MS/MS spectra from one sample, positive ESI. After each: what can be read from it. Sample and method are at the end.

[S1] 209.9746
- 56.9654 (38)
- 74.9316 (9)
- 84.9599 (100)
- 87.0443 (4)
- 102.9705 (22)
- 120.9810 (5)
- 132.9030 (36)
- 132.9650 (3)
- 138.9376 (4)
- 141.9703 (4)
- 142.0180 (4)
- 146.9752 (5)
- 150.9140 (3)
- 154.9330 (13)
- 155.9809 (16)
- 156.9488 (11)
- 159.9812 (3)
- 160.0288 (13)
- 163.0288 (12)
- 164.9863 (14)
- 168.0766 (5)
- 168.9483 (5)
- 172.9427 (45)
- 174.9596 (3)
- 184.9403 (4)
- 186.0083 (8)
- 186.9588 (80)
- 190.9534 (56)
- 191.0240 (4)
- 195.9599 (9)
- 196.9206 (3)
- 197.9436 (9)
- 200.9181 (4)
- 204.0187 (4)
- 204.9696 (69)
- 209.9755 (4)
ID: Likely inorganic or metal-containing ion. It comes off at 0.4 min.

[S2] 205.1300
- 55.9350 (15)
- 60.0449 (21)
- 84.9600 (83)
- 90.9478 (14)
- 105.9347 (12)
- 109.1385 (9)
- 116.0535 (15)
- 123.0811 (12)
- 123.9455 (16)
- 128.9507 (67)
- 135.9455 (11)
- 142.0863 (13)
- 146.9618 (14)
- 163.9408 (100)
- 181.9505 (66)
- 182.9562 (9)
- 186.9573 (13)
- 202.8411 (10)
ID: By mass alone: 123.0811 C8H11O+, 60.0449 C2H6NO+. It comes off at 0.6 min.

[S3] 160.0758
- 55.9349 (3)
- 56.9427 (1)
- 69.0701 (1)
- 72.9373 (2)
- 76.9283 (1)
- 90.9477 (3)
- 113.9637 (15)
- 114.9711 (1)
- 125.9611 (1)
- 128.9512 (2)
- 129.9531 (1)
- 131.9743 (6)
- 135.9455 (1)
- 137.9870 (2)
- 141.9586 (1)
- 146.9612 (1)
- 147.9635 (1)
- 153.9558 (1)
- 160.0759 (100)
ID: Likely inorganic or metal-containing ion. It comes off at 1.6 min.

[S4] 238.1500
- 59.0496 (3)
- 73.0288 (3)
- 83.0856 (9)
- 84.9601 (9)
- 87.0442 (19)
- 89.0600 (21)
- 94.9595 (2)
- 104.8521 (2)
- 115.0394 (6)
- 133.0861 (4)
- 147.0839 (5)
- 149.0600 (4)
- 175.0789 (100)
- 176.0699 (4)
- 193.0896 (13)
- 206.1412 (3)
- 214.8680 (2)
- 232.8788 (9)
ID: Unassigned. It comes off at 1.6 min.

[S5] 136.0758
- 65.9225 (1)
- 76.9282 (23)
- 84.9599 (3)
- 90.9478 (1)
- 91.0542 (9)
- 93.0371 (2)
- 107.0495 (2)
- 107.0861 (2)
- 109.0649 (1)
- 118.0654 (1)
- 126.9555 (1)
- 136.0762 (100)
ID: The ion is C8H10NO+. A better scan would help confirm this. It comes off at 1.7 min.

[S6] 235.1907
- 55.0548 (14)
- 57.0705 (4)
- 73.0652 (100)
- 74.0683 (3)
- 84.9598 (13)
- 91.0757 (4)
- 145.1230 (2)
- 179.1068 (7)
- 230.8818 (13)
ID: Candidate ion formulas, none certain: C12H27O4+, score 0.78. If right, neutral C12H26O4, [M+H]+. Under C12H27O4+: fragments: 73.0652 C4H9O+, 55.0548 C4H7+. It comes off at 2.2 min.

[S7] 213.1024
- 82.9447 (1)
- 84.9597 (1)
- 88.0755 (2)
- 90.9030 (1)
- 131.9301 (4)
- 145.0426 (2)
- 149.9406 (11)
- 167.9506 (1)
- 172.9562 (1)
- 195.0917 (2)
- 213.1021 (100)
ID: Neutral losses: H2O to 195.0917. By mass alone: 88.0755 C4H10NO+. It comes off at 2.6 min.

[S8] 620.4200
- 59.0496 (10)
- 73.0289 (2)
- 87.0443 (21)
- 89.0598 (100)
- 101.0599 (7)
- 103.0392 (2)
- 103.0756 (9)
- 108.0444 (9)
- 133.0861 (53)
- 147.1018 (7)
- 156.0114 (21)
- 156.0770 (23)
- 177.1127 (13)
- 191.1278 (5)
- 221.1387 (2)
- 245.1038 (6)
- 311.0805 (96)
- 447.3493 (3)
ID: By mass alone: 156.0770 C6H10N3O2+, 147.1018 C7H15O3+, 133.0861 C6H13O3+, 103.0756 C5H11O2+, 101.0599 C5H9O2+, 89.0598 C4H9O2+, 87.0443 C4H7O2+, 59.0496 C3H7O+. Commonly read as 133.0861 (polyethylene glycol unit), 89.0598 (polyethylene glycol unit), though other structures fit. It comes off at 2.6 min.

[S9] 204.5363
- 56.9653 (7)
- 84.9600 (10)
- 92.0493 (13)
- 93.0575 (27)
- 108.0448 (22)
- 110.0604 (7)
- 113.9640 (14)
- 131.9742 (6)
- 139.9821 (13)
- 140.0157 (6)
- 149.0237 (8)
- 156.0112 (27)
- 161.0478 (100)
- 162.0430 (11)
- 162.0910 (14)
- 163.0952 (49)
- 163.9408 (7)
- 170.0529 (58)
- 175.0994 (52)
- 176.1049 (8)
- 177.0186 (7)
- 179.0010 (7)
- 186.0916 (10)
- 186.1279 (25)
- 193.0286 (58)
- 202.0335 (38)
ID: No annotation. It comes off at 2.6 min.

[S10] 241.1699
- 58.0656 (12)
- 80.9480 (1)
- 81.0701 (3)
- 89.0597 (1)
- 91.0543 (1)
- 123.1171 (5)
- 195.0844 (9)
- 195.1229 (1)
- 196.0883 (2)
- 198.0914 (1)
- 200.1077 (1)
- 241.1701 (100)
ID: Ion formula probably C16H21N2+. It comes off at 2.7 min.
Structure candidates for C16H20N2 [M+H]+, most likely first: CC1=C(c2c[nH]c3ccccc23)CC(C)N(C)C1 (10%); not listed (90%)
Assigned peaks: 241.1701 C16H21N2+ (precursor); 123.1171 C9H15+; 91.0543 C7H7+; 81.0701 C6H9+; 58.0656 C3H8N+

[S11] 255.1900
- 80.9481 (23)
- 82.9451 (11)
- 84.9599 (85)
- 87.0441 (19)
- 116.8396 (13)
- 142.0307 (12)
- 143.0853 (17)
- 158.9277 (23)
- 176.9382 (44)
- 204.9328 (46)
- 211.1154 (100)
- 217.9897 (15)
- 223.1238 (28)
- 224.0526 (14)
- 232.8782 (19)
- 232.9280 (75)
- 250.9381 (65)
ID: Unassigned. It comes off at 2.8 min.

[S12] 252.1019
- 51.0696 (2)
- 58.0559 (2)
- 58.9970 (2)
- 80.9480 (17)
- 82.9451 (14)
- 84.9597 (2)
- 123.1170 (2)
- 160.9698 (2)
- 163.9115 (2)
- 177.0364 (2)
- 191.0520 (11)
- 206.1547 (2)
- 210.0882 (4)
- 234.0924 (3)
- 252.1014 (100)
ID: Neutral losses: H2O to 234.0924. It comes off at 2.9 min.

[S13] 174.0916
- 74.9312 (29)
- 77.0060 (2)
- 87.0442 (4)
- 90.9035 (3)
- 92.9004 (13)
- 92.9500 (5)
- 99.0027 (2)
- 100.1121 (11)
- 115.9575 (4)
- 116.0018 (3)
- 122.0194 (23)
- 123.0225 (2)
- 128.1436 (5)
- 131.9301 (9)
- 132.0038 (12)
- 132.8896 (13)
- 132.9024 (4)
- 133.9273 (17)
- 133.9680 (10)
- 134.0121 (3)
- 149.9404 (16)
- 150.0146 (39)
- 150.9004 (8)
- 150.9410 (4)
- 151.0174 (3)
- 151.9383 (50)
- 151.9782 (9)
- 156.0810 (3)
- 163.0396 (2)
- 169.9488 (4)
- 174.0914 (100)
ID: By mass alone: 156.0810 C11H10N+, 100.1121 C6H14N+. It comes off at 3.5 min.

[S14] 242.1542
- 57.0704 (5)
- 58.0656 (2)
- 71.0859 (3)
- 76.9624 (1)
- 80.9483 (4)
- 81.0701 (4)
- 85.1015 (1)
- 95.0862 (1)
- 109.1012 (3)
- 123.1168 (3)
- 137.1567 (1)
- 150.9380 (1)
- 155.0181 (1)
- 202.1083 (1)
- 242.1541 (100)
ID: Ion formula probably C16H20NO+. It comes off at 3.8 min.
Assigned peaks: 242.1541 C16H20NO+ (precursor); 123.1168 C9H15+; 109.1012 C8H13+; 95.0862 C7H11+; 85.1015 C6H13+; 81.0701 C6H9+; 71.0859 C5H11+; 58.0656 C3H8N+; 57.0704 C4H9+

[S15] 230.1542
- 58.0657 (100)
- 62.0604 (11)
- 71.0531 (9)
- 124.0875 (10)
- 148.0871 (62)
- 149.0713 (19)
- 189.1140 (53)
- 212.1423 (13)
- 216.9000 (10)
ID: By mass alone: 58.0657 C3H8N+. It comes off at 3.9 min.

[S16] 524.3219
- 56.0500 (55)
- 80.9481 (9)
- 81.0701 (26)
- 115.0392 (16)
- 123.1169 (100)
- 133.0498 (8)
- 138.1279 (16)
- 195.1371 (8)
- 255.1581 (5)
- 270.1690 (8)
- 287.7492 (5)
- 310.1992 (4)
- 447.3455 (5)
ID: Ion formula probably C28H46NO8+. It comes off at 4.9 min.
Assigned peaks: 270.1690 C14H24NO4+; 138.1279 C9H16N+; 133.0498 C5H9O4+; 123.1169 C9H15+; 115.0392 C5H7O3+; 81.0701 C6H9+; 56.0500 C3H6N+

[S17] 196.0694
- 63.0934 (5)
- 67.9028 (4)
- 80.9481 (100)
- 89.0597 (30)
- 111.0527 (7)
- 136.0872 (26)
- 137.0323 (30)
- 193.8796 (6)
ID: By mass alone: 89.0597 C4H9O2+. Commonly read as 89.0597 (polyethylene glycol unit), though other structures fit. It comes off at 6.4 min.

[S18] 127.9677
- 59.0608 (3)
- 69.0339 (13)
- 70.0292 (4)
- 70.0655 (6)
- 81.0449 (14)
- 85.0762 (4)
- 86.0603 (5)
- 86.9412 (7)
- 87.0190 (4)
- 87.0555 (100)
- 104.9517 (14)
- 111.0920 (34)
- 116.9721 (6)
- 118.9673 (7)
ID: No confident match or formula. It comes off at 6.4 min.

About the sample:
Source given for the study: environmental samples
Instrument: Q Exactive
Preparation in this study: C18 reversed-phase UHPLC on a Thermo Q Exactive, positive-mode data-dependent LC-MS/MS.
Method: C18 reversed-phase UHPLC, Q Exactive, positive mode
Study: EMP 500 Metabolomics
